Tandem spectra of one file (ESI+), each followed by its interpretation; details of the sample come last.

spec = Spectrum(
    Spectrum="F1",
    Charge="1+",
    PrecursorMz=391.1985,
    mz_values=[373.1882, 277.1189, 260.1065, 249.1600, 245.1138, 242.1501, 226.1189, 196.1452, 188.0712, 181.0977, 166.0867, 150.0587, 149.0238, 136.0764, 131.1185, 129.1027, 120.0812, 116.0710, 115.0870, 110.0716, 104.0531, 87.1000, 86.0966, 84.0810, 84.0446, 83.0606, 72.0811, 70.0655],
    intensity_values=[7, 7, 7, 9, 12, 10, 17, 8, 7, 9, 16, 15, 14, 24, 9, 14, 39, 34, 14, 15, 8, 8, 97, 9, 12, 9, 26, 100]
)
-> C19H27N4O5+; most likely C19H26N4O5 as [M+H]+. No structure assigned. This scan alone may not settle the call. RT = 1.8 min.
Peaks:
- m/z 70.0655 C4H8N+
- m/z 72.0811 C4H10N+
- m/z 83.0606 C4H7N2+
- m/z 84.0446 C4H6NO+
- m/z 84.0810 C5H10N+
- m/z 86.0966 C5H12N+
- m/z 110.0716 C5H8N3+
- m/z 115.0870 C5H11N2O+
- m/z 116.0710 C5H10NO2+
- m/z 120.0812 C8H10N+
- m/z 129.1027 C6H13N2O+
- m/z 131.1185 C6H15N2O+
- m/z 136.0764 C8H10NO+
- m/z 149.0238 C8H5O3+
- m/z 166.0867 C9H12NO2+
- m/z 181.0977 C9H13N2O2+
- m/z 188.0712 C11H10NO2+
- m/z 196.1452 C10H18N3O+
- m/z 226.1189 C10H16N3O3+
- m/z 242.1501 C11H20N3O3+
- m/z 245.1138 C10H17N2O5+
- m/z 249.1600 C14H21N2O2+
- m/z 277.1189 C14H17N2O4+
- m/z 373.1882 C19H25N4O4+
Structure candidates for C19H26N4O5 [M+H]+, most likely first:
- Pro-Phe-Gln, NC(=O)CCC(NC(=O)C(Cc1ccccc1)NC(=O)C1CCCN1)C(=O)O (0.06)
- Pro-Gln-Phe, NC(=O)CCC(NC(=O)C1CCCN1)C(=O)NC(Cc1ccccc1)C(=O)O (0.05)
- other (0.89)

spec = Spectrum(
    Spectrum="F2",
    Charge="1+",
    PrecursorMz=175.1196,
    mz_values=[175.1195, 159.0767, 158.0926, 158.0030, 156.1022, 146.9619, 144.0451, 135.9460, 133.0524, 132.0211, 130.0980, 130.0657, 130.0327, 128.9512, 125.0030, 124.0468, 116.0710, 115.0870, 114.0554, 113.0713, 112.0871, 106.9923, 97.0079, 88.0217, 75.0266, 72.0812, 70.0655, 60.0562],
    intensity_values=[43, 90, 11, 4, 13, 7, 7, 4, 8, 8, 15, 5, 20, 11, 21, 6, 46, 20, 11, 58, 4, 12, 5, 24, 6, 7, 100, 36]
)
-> C6H15N4O2+; most likely C6H14N4O2 as [M+H]+. No structure assigned. RT = 1.8 min.
Peaks:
- m/z 70.0655 C4H8N+
- m/z 72.0812 C4H10N+
- m/z 112.0871 C5H10N3+
- m/z 113.0713 C5H9N2O+
- m/z 114.0554 C5H8NO2+
- m/z 115.0870 C5H11N2O+
- m/z 116.0710 C5H10NO2+
- m/z 130.0980 C5H12N3O+
- m/z 158.0926 C6H12N3O2+
- m/z 175.1195 C6H15N4O2+ (precursor)
Structure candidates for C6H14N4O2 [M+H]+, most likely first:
- Arginine, NC(N)=NCCCC(N)C(=O)O (0.36)
- other (0.64)

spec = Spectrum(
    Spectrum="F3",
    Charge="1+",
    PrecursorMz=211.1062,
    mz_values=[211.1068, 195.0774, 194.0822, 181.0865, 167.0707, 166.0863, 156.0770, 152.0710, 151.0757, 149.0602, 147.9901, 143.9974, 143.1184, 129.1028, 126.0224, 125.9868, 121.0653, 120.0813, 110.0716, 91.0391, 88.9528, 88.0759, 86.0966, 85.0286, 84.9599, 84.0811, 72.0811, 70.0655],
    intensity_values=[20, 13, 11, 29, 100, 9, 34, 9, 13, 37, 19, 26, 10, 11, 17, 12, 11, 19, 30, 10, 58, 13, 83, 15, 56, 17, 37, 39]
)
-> Ion formula C8H16N2NaO3+; adduct and structure open. This ion alone may not settle the call. Some main peaks are unassigned, so the spectrum may be mixed. RT = 0.8 min

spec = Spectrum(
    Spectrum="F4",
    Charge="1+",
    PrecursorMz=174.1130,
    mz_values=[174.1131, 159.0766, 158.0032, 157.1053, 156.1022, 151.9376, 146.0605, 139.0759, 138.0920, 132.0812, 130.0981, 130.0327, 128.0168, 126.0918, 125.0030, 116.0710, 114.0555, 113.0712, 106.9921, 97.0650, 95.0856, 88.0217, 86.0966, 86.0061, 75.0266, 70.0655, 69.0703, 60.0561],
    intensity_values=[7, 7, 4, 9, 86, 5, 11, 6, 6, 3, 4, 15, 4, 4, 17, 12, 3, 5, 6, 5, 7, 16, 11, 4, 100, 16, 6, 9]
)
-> Ion formula probably C8H16NO3+. Some main peaks are unassigned, so the spectrum may be mixed. RT = 1.3 min

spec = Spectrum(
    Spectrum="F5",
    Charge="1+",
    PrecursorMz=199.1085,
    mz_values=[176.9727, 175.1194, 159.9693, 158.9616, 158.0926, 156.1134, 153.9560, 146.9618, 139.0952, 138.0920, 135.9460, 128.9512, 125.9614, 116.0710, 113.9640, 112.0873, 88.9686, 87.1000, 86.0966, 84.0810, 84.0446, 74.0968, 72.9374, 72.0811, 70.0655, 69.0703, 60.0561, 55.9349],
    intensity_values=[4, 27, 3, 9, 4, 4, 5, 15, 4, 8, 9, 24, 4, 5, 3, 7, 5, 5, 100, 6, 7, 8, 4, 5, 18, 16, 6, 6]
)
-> Ion formula probably C9H15N2O3+. The call may need more than this one scan. RT = 0.8 min.
Peaks:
- m/z 69.0703 C5H9+
- m/z 70.0655 C4H8N+
- m/z 72.0811 C4H10N+
- m/z 74.0968 C4H12N+
- m/z 84.0446 C4H6NO+
- m/z 84.0810 C5H10N+
- m/z 86.0966 C5H12N+
- m/z 116.0710 C5H10NO2+
- m/z 138.0920 C8H12NO+

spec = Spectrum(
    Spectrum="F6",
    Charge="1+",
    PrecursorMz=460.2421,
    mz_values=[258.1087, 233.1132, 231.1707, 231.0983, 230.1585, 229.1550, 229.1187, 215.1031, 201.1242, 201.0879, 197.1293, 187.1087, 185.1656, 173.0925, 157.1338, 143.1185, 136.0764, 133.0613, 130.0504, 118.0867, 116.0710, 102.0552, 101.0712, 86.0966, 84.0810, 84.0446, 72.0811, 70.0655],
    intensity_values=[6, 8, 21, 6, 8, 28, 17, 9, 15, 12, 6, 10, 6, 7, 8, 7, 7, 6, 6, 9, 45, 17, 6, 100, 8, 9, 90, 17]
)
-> By mass alone: 173.0925 C7H13N2O3+, 157.1338 C8H17N2O+, 143.1185 C7H15N2O+, 136.0764 C8H10NO+, 130.0504 C5H8NO3+, 118.0867 C5H12NO2+, 116.0710 C5H10NO2+, 102.0552 C4H8NO2+, 101.0712 C4H9N2O+, 86.0966 C5H12N+, 84.0810 C5H10N+, 84.0446 C4H6NO+, 72.0811 C4H10N+, 70.0655 C4H8N+. Possible markers: 86.0966 (leucine or isoleucine immonium), 70.0655 (proline immonium). RT = 1.0 min

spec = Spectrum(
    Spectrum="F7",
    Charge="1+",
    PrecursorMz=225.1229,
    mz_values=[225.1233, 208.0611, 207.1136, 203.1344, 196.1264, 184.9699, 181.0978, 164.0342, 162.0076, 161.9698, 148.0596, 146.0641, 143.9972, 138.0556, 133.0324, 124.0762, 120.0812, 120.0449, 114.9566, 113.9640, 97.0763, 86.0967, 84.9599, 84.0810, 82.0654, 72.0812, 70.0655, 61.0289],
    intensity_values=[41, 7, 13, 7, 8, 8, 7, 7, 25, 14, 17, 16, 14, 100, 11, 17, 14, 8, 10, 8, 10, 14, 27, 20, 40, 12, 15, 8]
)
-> C11H17N2O3+; most likely C11H16N2O3 as [M+H]+. No structure assigned. RT = 0.8 min.
Peaks:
- m/z 61.0289 C2H5O2+
- m/z 70.0655 C4H8N+
- m/z 72.0812 C4H10N+
- m/z 82.0654 C5H8N+
- m/z 84.0810 C5H10N+
- m/z 86.0967 C5H12N+
- m/z 97.0763 C5H9N2+
- m/z 120.0449 C7H6NO+
- m/z 120.0812 C8H10N+
- m/z 124.0762 C7H10NO+
- m/z 138.0556 C7H8NO2+
- m/z 181.0978 C9H13N2O2+
- m/z 207.1136 C11H15N2O2+
- m/z 225.1233 C11H17N2O3+ (precursor)

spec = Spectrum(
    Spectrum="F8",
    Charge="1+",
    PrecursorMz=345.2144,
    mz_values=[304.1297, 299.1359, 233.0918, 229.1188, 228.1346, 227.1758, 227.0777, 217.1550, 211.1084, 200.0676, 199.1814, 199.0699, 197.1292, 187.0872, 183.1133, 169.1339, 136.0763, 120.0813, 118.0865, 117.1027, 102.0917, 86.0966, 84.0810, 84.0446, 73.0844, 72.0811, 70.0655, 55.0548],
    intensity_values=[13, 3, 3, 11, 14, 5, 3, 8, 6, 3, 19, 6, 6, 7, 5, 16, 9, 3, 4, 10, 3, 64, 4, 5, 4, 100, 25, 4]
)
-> C15H29N4O5+; most likely C15H28N4O5 as [M+H]+. No structure assigned. RT = 1.3 min.
Peaks:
- m/z 70.0655 C4H8N+
- m/z 72.0811 C4H10N+
- m/z 84.0446 C4H6NO+
- m/z 84.0810 C5H10N+
- m/z 86.0966 C5H12N+
- m/z 117.1027 C5H13N2O+
- m/z 136.0763 C8H10NO+
- m/z 169.1339 C9H17N2O+
- m/z 183.1133 C9H15N2O2+
- m/z 187.0872 C11H11N2O+
- m/z 197.1292 C10H17N2O2+
- m/z 199.1814 C11H23N2O+
- m/z 211.1084 C10H15N2O3+
- m/z 217.1550 C10H21N2O3+
- m/z 227.1758 C12H23N2O2+
- m/z 228.1346 C10H18N3O3+
- m/z 229.1188 C10H17N2O4+

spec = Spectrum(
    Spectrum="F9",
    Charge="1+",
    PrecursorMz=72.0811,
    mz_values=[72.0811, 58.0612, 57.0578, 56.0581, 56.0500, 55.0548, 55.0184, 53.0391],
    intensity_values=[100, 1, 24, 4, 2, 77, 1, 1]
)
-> Ion formula probably C4H10N+. May be an in-source fragment. RT = 0.7 min.
Peaks:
- m/z 55.0548 C4H7+
- m/z 72.0811 C4H10N+ (precursor)

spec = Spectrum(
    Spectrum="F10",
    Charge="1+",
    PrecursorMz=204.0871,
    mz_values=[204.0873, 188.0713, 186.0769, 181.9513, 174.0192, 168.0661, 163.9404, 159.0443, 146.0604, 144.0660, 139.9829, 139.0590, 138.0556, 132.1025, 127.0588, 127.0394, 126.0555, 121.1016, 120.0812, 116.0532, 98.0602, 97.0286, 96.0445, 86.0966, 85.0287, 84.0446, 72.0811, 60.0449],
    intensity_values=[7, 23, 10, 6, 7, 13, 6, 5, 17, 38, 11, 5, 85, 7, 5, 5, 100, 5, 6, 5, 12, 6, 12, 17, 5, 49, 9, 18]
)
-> [M+H-H2O]+ of C8H15NO6; probably N-acetylglucosamine, CC(=O)NC1C(O)OC(CO)C(O)C1O or a near isomer. Class: Organooxygen compounds. RT = 2.0 min.
Peaks:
- m/z 60.0449 C2H6NO+
- m/z 72.0811 C4H10N+
- m/z 84.0446 C4H6NO+
- m/z 85.0287 C4H5O2+
- m/z 86.0966 C5H12N+
- m/z 96.0445 C5H6NO+
- m/z 97.0286 C5H5O2+
- m/z 98.0602 C5H8NO+
- m/z 126.0555 C6H8NO2+
- m/z 127.0394 C6H7O3+
- m/z 132.1025 C6H14NO2+
- m/z 138.0556 C7H8NO2+
- m/z 144.0660 C6H10NO3+
- m/z 168.0661 C8H10NO3+
- m/z 186.0769 C8H12NO4+
- m/z 204.0873 C8H14NO5+ (precursor)
Structure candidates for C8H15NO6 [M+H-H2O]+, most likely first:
- N-acetylglucosamine, CC(=O)NC1C(O)OC(CO)C(O)C1O (0.33)
- N-Acetyl-D-Mannosamine, CC(=O)NC(C=O)C(O)C(O)C(O)CO (0.05)
- other (0.62)

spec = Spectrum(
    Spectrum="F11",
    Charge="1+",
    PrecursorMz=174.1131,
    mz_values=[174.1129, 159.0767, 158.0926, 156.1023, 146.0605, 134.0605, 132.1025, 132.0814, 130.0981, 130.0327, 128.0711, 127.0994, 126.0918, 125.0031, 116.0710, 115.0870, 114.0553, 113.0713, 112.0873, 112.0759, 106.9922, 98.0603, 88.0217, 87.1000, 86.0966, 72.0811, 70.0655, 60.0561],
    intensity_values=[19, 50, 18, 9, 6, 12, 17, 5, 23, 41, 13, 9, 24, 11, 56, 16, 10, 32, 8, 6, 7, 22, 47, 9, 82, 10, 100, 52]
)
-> C8H16NO3+; most likely C8H15NO3 as [M+H]+. No structure assigned. Class: Carboxylic acids and derivatives. RT = 2.2 min.
Peaks:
- m/z 70.0655 C4H8N+
- m/z 72.0811 C4H10N+
- m/z 86.0966 C5H12N+
- m/z 98.0603 C5H8NO+
- m/z 112.0759 C6H10NO+
- m/z 114.0553 C5H8NO2+
- m/z 116.0710 C5H10NO2+
- m/z 126.0918 C7H12NO+
- m/z 128.0711 C6H10NO2+
- m/z 132.1025 C6H14NO2+
- m/z 156.1023 C8H14NO2+
- m/z 174.1129 C8H16NO3+ (precursor)

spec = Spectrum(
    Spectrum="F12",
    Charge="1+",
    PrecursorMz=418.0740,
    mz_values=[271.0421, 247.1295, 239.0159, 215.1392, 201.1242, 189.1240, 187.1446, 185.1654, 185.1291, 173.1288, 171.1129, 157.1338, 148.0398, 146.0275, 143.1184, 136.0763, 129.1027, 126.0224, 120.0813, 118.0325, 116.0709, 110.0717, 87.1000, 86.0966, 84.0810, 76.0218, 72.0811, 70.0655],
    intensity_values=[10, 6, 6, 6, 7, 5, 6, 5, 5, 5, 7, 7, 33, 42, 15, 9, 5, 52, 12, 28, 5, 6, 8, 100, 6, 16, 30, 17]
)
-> Ion formula probably C15H20N3O7S2+. RT = 2.0 min.
Peaks:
- m/z 70.0655 C4H8N+
- m/z 72.0811 C4H10N+
- m/z 76.0218 C2H6NS+
- m/z 84.0810 C5H10N+
- m/z 86.0966 C5H12N+
- m/z 110.0717 C5H8N3+
- m/z 116.0709 C5H10NO2+
- m/z 118.0325 C4H8NOS+
- m/z 120.0813 C8H10N+
- m/z 126.0224 C2H8NO3S+
- m/z 129.1027 C6H13N2O+
- m/z 136.0763 C8H10NO+
- m/z 143.1184 C7H15N2O+
- m/z 146.0275 C5H8NO2S+
- m/z 148.0398 C8H6NO2+
- m/z 171.1129 C8H15N2O2+
- m/z 185.1291 C9H17N2O2+
- m/z 201.1242 C9H17N2O3+
- m/z 271.0421 C7H15N2O5S2+

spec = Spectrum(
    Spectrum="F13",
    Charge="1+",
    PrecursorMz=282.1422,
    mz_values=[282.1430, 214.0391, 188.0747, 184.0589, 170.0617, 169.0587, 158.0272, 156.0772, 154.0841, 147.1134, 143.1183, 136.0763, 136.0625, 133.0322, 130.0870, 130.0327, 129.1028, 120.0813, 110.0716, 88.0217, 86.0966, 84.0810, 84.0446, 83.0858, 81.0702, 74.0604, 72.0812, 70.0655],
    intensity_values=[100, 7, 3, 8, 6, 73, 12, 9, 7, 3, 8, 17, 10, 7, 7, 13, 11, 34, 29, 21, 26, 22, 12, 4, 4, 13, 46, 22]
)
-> C11H21N3NaO4+; most likely C11H21N3O4 as [M+Na]+. No structure assigned. RT = 1.0 min.
Peaks:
- m/z 70.0655 C4H8N+
- m/z 72.0812 C4H10N+
- m/z 74.0604 C3H8NO+
- m/z 81.0702 C6H9+
- m/z 83.0858 C6H11+
- m/z 84.0446 C4H6NO+
- m/z 84.0810 C5H10N+
- m/z 86.0966 C5H12N+
- m/z 110.0716 C5H8N3+
- m/z 120.0813 C8H10N+
- m/z 129.1028 C6H13N2O+
- m/z 130.0870 C6H12NO2+
- m/z 136.0763 C8H10NO+
- m/z 143.1183 C7H15N2O+
- m/z 147.1134 C6H15N2O2+
- m/z 154.0841 C6H13NNaO2+
- m/z 156.0772 C6H10N3O2+
- m/z 169.0587 C5H10N2NaO3+
- m/z 184.0589 C6H11NNaO4+
- m/z 282.1430 C11H21N3NaO4+ (precursor)

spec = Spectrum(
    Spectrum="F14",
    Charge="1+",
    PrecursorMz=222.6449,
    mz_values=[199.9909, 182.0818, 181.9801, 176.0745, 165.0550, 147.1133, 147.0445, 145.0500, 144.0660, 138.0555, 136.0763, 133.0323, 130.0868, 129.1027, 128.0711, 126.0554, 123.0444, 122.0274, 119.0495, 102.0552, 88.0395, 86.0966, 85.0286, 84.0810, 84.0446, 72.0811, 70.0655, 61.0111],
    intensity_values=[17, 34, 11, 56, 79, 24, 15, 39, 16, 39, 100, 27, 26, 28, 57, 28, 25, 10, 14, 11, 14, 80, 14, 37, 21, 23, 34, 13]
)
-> Unassigned. RT = 0.4 min

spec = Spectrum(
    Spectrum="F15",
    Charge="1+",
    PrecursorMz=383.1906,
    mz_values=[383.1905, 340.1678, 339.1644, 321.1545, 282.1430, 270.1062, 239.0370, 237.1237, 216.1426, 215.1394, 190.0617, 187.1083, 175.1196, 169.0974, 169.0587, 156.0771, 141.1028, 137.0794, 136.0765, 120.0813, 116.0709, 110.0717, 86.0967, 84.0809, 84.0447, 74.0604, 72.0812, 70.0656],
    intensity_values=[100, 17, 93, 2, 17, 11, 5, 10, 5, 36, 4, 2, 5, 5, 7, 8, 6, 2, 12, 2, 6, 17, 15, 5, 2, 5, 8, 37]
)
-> C15H28N4NaO6+; most likely C15H28N4O6 as [M+Na]+. No structure assigned. RT = 0.9 min.
Peaks:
- m/z 70.0656 C4H8N+
- m/z 72.0812 C4H10N+
- m/z 74.0604 C3H8NO+
- m/z 84.0809 C5H10N+
- m/z 86.0967 C5H12N+
- m/z 110.0717 C5H8N3+
- m/z 116.0709 C5H10NO2+
- m/z 136.0765 C8H10NO+
- m/z 141.1028 C7H13N2O+
- m/z 156.0771 C6H10N3O2+
- m/z 169.0587 C5H10N2NaO3+
- m/z 169.0974 C8H13N2O2+
- m/z 175.1196 C6H15N4O2+
- m/z 190.0617 C9H8N3O2+
- m/z 215.1394 C10H19N2O3+
- m/z 237.1237 C12H17N2O3+
- m/z 270.1062 C9H17N3NaO5+
- m/z 282.1430 C11H21N3NaO4+
- m/z 339.1644 C13H24N4NaO5+
- m/z 383.1905 C15H28N4NaO6+ (precursor)

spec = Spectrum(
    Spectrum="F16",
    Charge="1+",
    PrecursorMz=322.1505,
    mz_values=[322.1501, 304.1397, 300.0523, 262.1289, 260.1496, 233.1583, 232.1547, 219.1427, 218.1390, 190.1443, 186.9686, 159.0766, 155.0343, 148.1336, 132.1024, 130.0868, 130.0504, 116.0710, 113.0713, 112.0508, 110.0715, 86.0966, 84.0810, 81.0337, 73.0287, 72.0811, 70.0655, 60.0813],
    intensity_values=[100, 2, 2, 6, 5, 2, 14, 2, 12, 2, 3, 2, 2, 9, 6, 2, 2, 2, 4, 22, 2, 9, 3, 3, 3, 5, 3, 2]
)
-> Ion formula C13H24NO8+; adduct and structure open. RT = 0.4 min.
Peaks:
- m/z 60.0813 C3H10N+
- m/z 70.0655 C4H8N+
- m/z 72.0811 C4H10N+
- m/z 73.0287 C3H5O2+
- m/z 81.0337 C5H5O+
- m/z 84.0810 C5H10N+
- m/z 86.0966 C5H12N+
- m/z 116.0710 C5H10NO2+
- m/z 130.0504 C5H8NO3+
- m/z 130.0868 C6H12NO2+
- m/z 132.1024 C6H14NO2+
- m/z 148.1336 C7H18NO2+
- m/z 155.0343 C7H7O4+
- m/z 190.1443 C9H20NO3+
- m/z 218.1390 C10H20NO4+
- m/z 232.1547 C11H22NO4+
- m/z 260.1496 C12H22NO5+
- m/z 262.1289 C11H20NO6+
- m/z 304.1397 C13H22NO7+
- m/z 322.1501 C13H24NO8+ (precursor)
Structure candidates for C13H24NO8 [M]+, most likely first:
- C[N+](C)(C)CCOCCOC(=O)CC(O)(CC(=O)O)C(=O)O (in silico) (0.22)
- C[N+](C)(C)CCOCCOC(=O)C(O)(CC(=O)O)CC(=O)O (in silico) (0.03)
- other (0.75)

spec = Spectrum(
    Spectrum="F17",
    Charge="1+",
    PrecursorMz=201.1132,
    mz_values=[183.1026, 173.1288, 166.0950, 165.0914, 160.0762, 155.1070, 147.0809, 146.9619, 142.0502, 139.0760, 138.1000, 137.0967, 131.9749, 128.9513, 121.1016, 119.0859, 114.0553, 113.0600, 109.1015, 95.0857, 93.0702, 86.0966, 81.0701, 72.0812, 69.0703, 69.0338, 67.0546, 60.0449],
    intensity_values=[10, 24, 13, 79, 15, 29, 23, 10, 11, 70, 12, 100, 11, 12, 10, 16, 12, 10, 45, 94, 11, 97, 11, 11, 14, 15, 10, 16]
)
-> Mass differences fit 2 H2O to 165.0914, CH2O2 to 155.1070, 3 H2O to 147.0809, CH2O2 + H2O to 137.0967. By mass alone: 155.1070 C9H15O2+, 139.0760 C8H11O2+, 137.0967 C9H13O+, 121.1016 C9H13+, 113.0600 C6H9O2+, 109.1015 C8H13+, 95.0857 C7H11+, 93.0702 C7H9+, 81.0701 C6H9+, 72.0812 C4H10N+, 69.0703 C5H9+, 69.0338 C4H5O+, 67.0546 C5H7+. RT = 2.2 min

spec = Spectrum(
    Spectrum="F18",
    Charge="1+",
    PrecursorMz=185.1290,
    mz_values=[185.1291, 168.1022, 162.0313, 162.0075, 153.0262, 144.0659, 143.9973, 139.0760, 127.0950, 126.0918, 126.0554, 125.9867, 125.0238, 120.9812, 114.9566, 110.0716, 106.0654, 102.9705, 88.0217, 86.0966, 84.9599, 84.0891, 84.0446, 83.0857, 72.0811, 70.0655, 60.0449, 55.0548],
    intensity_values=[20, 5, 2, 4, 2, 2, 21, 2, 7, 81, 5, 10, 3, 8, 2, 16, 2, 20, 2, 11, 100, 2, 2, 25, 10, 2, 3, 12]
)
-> Ion formula probably C9H17N2O2+. This ion alone may not settle the call. RT = 1.6 min

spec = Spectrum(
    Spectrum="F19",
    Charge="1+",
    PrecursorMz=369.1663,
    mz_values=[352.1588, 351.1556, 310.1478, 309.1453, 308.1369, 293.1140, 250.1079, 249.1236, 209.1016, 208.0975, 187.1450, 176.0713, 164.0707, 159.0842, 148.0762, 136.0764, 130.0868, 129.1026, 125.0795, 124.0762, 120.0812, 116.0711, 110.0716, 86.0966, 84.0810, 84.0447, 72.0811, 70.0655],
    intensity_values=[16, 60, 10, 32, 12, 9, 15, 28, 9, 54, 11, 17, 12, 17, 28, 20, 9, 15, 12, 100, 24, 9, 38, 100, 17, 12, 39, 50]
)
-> Ion formula probably C17H25N2O7+. RT = 2.0 min.
Peaks:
- m/z 70.0655 C4H8N+
- m/z 72.0811 C4H10N+
- m/z 84.0447 C4H6NO+
- m/z 84.0810 C5H10N+
- m/z 86.0966 C5H12N+
- m/z 116.0711 C5H10NO2+
- m/z 120.0812 C8H10N+
- m/z 124.0762 C7H10NO+
- m/z 129.1026 C6H13N2O+
- m/z 130.0868 C6H12NO2+
- m/z 136.0764 C8H10NO+
- m/z 148.0762 C9H10NO+
- m/z 164.0707 C9H10NO2+
- m/z 176.0713 C10H10NO2+
- m/z 187.1450 C9H19N2O2+
- m/z 208.0975 C11H14NO3+
- m/z 249.1236 C13H17N2O3+
- m/z 250.1079 C13H16NO4+
- m/z 293.1140 C14H17N2O5+
- m/z 308.1369 C15H20N2O5+•
- m/z 309.1453 C15H21N2O5+
- m/z 351.1556 C17H23N2O6+

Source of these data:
Organism or sample type: Mus musculus
Acquired on: Q Exactive
Material: feces
Study: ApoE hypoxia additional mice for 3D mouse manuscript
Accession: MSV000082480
